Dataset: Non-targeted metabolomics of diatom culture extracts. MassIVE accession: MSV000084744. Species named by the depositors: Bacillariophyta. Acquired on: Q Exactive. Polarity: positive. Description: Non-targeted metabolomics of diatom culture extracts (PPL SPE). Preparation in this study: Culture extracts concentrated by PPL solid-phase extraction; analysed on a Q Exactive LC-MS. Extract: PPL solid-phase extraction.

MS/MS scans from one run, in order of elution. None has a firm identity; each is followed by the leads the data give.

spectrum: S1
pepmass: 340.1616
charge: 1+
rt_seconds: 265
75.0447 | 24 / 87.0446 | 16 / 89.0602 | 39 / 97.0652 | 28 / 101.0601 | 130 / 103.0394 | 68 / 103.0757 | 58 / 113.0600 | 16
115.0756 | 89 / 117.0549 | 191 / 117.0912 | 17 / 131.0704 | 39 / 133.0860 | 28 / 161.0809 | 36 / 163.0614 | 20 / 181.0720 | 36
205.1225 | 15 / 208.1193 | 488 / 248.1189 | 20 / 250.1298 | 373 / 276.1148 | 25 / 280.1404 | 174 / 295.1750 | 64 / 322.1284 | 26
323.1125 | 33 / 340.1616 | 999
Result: Best ion formula, uncertain: C14H22N5O5+. Likely class: Purine nucleosides. Estimated probability 0.57.
Annotated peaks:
- 340.1616 C14H22N5O5+ (precursor)
- 280.1404 C12H18N5O3+ loss of C2H4O2
- 250.1298 C11H16N5O2+ loss of C3H6O3
- 208.1193 C9H14N5O+
- 181.0720 C7H9N4O2+
- 163.0614 C7H7N4O+
- 161.0809 C7H13O4+
- 131.0704 C6H11O3+
- 117.0549 C5H9O3+
- 115.0756 C6H11O2+
- 103.0757 C5H11O2+
- 103.0394 C4H7O3+
- 101.0601 C5H9O2+
- 97.0652 C6H9O+
- 89.0602 C4H9O2+
- 75.0447 C3H7O2+
Possible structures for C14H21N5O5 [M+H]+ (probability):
- OCCCCNc1ncnc2c1ncn2C1OC(CO)C(O)C1O, p=0.07
- CCN(CCO)c1ncnc2c1ncn2C1OC(CO)C(O)C1O, p=0.06
- not listed, p=0.87

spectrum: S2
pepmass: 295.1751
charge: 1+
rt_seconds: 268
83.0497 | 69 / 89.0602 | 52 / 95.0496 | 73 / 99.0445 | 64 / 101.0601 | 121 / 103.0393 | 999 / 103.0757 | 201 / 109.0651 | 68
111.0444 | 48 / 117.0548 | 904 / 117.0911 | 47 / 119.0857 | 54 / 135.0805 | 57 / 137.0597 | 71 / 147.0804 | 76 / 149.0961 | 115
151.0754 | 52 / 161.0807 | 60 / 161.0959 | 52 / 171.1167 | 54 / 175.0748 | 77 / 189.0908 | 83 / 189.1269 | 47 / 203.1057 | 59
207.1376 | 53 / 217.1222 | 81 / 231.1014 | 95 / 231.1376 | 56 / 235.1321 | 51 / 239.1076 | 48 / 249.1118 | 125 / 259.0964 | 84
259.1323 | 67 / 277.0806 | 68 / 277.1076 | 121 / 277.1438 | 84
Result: Likely formula C13H26O7 ([M+H]+, ion C13H27O7+). Estimated probability 0.85.
Annotated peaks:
- 161.0959 C11H13O+
- 161.0807 C7H13O4+
- 151.0754 C9H11O2+
- 147.0804 C10H11O+
- 137.0597 C8H9O2+
- 119.0857 C9H11+
- 117.0911 C6H13O2+
- 117.0548 C5H9O3+
- 111.0444 C6H7O2+
- 109.0651 C7H9O+
- 103.0757 C5H11O2+
- 103.0393 C4H7O3+
- 101.0601 C5H9O2+
- 99.0445 C5H7O2+
- 95.0496 C6H7O+
- 89.0602 C4H9O2+
- 83.0497 C5H7O+

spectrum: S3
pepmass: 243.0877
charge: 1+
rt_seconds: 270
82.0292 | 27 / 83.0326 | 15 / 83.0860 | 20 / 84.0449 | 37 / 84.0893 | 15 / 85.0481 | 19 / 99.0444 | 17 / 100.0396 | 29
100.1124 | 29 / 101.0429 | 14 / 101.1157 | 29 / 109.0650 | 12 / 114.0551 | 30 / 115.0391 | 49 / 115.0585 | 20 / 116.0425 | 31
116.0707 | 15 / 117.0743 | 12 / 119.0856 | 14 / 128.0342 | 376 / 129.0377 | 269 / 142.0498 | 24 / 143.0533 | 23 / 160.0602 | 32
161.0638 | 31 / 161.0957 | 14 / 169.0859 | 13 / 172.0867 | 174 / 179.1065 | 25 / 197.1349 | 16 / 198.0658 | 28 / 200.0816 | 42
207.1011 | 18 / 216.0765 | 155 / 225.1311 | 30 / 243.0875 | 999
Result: Best ion formula, uncertain: C12H11N4O2+.

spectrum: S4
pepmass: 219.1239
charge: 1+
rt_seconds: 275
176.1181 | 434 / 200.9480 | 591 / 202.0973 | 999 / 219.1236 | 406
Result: Best ion formula, uncertain: C11H15N4O+. Estimated probability 0.69.
Annotated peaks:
- 219.1236 C11H15N4O+ (precursor)
- 202.0973 C11H12N3O+ loss of NH3
- 176.1181 C10H14N3+ loss of HNCO

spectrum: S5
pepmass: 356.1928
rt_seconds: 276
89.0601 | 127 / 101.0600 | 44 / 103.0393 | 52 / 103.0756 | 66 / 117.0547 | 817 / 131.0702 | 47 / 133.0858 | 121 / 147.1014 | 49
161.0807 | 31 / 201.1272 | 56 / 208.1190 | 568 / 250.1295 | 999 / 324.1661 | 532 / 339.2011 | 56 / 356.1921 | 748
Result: Neutral losses: CH4O to 324.1661. Low-mass fragments fit 117.0547 C5H9O3+, 103.0756 C5H11O2+, 103.0393 C4H7O3+, 89.0601 C4H9O2+.

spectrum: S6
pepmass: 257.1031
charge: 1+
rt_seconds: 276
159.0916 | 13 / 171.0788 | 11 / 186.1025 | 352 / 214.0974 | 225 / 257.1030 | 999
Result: [M+H]+ of C13H12N4O2; a weak lead is Lumiflavin, Cc1cc2nc3c(O)nc(=O)nc-3n(C)c2cc1C or something close to it. Likely class: Pteridines and derivatives. Estimated probability 0.53.
Annotated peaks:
- 257.1030 C13H13N4O2+ (precursor)
- 214.0974 C12H12N3O+ loss of HNCO
- 186.1025 C11H12N3+ loss of C2HNO2
Possible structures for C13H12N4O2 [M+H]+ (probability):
- Lumiflavin, Cc1cc2nc3c(O)nc(=O)nc-3n(C)c2cc1C, p=0.49
- not listed, p=0.51

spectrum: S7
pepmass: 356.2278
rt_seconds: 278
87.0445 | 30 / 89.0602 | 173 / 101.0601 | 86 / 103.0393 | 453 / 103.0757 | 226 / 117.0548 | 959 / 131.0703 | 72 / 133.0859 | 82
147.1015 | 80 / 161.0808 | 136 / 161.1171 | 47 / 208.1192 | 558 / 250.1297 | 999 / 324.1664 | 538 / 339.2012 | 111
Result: Likely formula C15H30O8 ([M+NH4]+, ion C15H34NO8+).

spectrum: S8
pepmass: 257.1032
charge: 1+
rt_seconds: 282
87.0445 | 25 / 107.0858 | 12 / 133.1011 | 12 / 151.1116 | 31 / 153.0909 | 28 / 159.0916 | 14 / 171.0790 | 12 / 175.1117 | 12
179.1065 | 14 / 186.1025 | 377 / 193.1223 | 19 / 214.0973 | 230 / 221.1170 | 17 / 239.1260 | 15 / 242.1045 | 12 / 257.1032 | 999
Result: [M+H]+ of C13H12N4O2; a weak lead is Lumiflavin, Cc1cc2nc3c(O)nc(=O)nc-3n(C)c2cc1C or something close to it. Estimated probability 0.52.
Annotated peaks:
- 257.1032 C13H13N4O2+ (precursor)
- 214.0973 C12H12N3O+ loss of HNCO
- 186.1025 C11H12N3+ loss of C2HNO2
- 87.0445 C4H7O2+
Possible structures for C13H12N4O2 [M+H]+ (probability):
- Lumiflavin, Cc1cc2nc3c(O)nc(=O)nc-3n(C)c2cc1C, p=0.34
- not listed, p=0.66
